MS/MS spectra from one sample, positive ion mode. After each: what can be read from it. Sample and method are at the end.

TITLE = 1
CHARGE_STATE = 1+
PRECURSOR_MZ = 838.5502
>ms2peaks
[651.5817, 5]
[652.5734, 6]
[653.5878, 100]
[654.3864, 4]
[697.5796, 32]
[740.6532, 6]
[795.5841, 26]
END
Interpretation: Ion formula probably C46H79NO10P+. What was isolated is the M+2 isotope of that ion. Confidence 0.55. Eluted at 3175 s.

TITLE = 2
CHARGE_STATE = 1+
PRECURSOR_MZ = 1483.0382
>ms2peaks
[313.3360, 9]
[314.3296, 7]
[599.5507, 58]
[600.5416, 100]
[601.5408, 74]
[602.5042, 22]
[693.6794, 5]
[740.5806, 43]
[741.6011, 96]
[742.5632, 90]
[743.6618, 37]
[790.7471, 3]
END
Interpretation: Ion formula probably C83H151O17P2+. What was isolated is the M+1 isotope of that ion. Eluted at 3177 s.

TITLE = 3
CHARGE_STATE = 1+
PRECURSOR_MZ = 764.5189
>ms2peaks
[91.0541, 14] (C7H7+)
[93.0697, 11] (C7H9+)
[95.0854, 22] (C7H11+)
[105.0697, 11] (C8H9+)
[109.1009, 15] (C8H13+)
[117.0696, 11] (C9H9+)
[119.0853, 12] (C9H11+)
[120.9658, 14]
[131.0851, 16] (C10H11+)
[145.1008, 9] (C11H13+)
[164.0078, 16]
[313.2729, 18] (C19H37O3+)
[622.4868, 14]
[623.5002, 100]
END
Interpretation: Ion formula C43H75NO8P+; adduct and structure open. Class: Glycerophospholipids. Confidence 1.00. Eluted at 3181 s.

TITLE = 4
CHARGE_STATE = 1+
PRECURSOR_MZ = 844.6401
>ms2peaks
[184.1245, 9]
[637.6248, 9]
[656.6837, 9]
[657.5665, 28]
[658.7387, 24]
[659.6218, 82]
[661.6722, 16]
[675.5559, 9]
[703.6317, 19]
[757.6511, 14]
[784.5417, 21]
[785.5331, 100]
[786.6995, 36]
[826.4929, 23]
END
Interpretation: Ion formula probably C47H91NO9P+. This scan alone may not settle the call. Some main peaks are unassigned, so the spectrum may be mixed. Eluted at 3183 s.

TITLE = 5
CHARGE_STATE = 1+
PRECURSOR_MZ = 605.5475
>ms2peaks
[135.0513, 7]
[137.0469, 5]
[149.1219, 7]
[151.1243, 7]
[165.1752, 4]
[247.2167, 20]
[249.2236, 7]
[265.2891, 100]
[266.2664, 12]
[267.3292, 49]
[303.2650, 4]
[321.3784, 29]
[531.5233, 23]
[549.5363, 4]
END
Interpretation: Ion formula C39H73O4+; adduct and structure open. This scan alone may not settle the call. Eluted at 3186 s.

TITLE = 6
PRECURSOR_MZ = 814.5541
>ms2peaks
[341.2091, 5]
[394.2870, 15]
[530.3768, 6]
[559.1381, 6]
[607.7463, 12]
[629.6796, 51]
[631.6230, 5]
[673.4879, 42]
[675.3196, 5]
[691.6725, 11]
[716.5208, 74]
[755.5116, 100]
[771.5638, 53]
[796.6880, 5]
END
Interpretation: Ion formula probably C42H82NNaO10P+. This scan alone may not settle the call. Eluted at 3187 s.

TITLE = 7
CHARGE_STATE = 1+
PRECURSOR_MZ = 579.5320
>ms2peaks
[95.0854, 68] (C7H11+)
[97.1011, 27] (C7H13+)
[109.1010, 50] (C8H13+)
[111.1167, 15] (C8H15+)
[123.1165, 30] (C9H15+)
[125.1322, 4] (C9H17+)
[137.1321, 14] (C10H17+)
[151.1476, 6] (C11H19+)
[165.1634, 3] (C12H21+)
[221.2256, 3] (C16H29+)
[239.2365, 16] (C16H31O+)
[249.2573, 3] (C18H33+)
[267.2678, 9] (C18H35O+)
[579.5336, 100] (C37H71O4+ precursor)
END
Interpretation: Ion formula probably C37H71O4+. Eluted at 3187 s.

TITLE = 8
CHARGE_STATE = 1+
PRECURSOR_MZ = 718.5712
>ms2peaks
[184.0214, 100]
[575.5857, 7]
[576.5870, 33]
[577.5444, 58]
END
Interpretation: Ion formula probably C40H81NO7P+. This scan alone may not settle the call. Some main peaks are unassigned, so the spectrum may be mixed. Eluted at 3192 s.

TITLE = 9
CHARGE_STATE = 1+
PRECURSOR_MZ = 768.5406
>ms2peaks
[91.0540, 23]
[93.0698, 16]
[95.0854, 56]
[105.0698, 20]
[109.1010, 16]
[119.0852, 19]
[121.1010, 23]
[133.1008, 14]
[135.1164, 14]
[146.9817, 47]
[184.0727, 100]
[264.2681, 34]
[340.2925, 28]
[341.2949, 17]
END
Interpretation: Fragments with one fitting formula: 135.1164 C10H15+, 133.1008 C10H13+, 121.1010 C9H13+, 119.0852 C9H11+, 109.1010 C8H13+, 105.0698 C8H9+, 95.0854 C7H11+, 93.0698 C7H9+, 91.0540 C7H7+. Often a marker: 91.0540 (benzyl or tropylium); isomers are possible. No formula scored well. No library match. Eluted at 3192 s.

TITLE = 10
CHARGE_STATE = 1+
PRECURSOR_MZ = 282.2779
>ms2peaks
[95.0854, 11] (C7H11+)
[97.1011, 17] (C7H13+)
[109.1010, 9] (C8H13+)
[111.1167, 11] (C8H15+)
[114.0911, 12] (C6H12NO+)
[121.1010, 9] (C9H13+)
[128.1067, 9] (C7H14NO+)
[135.1166, 13] (C10H15+)
[142.1223, 7] (C8H16NO+)
[149.1322, 12] (C11H17+)
[163.1478, 8]
[247.2415, 37] (C18H31+ loss of H2O + NH3)
[265.2520, 33] (C18H33O+ loss of NH3)
[282.2787, 100] (C18H36NO+ precursor)
END
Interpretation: A weak lead: FA 18:1 amide, C18H35NO, [M+H]+. Confidence 0.53. Eluted at 3199 s.

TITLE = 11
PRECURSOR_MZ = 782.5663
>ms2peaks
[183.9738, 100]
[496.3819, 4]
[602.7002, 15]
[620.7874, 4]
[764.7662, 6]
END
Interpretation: Ion formula probably C44H81NO8P+. Some main peaks are unassigned, so the spectrum may be mixed. Eluted at 3201 s.

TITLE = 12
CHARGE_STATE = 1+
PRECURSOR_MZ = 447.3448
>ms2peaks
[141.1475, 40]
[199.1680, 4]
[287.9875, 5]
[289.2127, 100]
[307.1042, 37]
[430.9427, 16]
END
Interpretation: Ion formula probably C28H47O4+. This scan alone may not settle the call. Some main peaks are unassigned, so the spectrum may be mixed. Eluted at 3214 s.

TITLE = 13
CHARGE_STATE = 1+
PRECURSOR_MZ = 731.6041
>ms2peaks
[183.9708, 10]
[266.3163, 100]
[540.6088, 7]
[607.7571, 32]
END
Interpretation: Ion formula probably C41H84N2O6P+. Eluted at 3232 s.

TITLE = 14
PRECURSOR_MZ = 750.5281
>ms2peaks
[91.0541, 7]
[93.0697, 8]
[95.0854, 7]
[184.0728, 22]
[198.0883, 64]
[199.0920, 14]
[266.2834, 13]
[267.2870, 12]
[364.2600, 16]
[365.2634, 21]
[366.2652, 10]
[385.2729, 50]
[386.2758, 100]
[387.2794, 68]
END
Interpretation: Fragments with one fitting formula: 95.0854 C7H11+, 93.0697 C7H9+, 91.0541 C7H7+. No formula scored well. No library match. Eluted at 3239 s.

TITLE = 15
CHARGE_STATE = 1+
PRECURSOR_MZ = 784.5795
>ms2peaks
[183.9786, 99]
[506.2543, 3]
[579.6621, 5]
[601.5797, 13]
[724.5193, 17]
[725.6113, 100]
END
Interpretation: Ion formula probably C44H83NO8P+. This scan alone may not settle the call. Eluted at 3254 s.

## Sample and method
Source: Mus musculus
Mass spectrometer: LTQ Orbitrap Velos
Study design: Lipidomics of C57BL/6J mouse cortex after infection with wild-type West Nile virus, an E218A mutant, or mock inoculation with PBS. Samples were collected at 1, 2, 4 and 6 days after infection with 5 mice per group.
This injection: method: LC-MS/MS lipidomics, positive mode, C18 150 mm; time: 1 days; material: brain cortex; treatment: mock (PBS); extract: MPLEx chloroform/methanol, lipid phase; strain: C57BL/6J
Study: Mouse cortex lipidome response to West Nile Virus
Tags: omics, lipidomics, WNV
